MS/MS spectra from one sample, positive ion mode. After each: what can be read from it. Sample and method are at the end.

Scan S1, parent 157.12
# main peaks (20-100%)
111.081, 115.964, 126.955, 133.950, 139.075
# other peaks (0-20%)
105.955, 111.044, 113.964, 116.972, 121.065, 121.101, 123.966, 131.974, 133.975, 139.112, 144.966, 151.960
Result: Small ions: 111.081 C7H11O+. RT 0.5 min.

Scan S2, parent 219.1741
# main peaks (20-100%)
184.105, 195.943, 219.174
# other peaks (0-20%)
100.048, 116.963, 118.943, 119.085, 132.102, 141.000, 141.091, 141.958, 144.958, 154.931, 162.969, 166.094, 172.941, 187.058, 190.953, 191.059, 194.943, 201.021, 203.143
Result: Small ions: 119.085 C9H11+. RT 0.5 min.

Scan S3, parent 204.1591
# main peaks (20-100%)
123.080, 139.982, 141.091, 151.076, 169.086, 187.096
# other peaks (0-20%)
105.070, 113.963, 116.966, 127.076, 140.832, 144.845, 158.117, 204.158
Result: Not annotated. RT 0.6 min.

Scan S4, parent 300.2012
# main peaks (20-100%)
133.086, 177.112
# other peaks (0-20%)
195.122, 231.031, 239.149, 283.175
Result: Not annotated. RT 0.6 min.

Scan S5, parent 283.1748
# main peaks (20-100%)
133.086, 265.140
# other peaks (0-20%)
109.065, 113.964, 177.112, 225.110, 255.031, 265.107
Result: Small ions: 133.086 C6H13O3+, 109.065 C7H9O+. Possible markers: 133.086 (polyethylene glycol unit). RT 0.6 min.

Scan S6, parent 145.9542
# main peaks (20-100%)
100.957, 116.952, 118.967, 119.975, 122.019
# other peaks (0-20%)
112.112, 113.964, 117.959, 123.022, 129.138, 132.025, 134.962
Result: Reads as inorganic or metal-containing ion. Confidence 0.80. RT 0.6 min.

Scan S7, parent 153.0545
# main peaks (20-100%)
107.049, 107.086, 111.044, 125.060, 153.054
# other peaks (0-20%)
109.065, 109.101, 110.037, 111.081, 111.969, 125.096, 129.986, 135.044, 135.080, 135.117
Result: Small ions: 125.060 C7H9O2+, 111.044 C6H7O2+, 109.065 C7H9O+, 107.049 C7H7O+. RT 0.6 min.

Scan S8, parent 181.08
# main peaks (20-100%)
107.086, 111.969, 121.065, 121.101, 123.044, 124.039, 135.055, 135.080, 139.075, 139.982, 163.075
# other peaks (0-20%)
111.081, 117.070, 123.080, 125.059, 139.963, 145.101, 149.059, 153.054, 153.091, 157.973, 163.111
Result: Small ions: 117.070 C9H9+, 107.086 C8H11+. RT 0.6 min.

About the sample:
The study covers: Homo sapiens, Felis catus
MS platform: qExactive
Method: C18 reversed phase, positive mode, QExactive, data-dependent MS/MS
Extract: 70% methanol swab extract
Data set: Fermentation Festival Samples GNPS
